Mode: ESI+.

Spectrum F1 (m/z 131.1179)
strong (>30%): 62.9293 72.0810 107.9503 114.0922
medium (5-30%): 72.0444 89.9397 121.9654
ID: Low-mass fragments fit 72.0810 C4H10N+, 72.0444 C3H6NO+. RT = 0.1 min

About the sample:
Species: Homo sapiens
Mass spectrometer: Q Exactive
This injection: clinical group: resistant hypertension patients; smoking: NonSmoker; extract: chloroform/methanol/water (1:3:1); method: pHILIC, Q Exactive, positive mode MS/MS; material: urine
Data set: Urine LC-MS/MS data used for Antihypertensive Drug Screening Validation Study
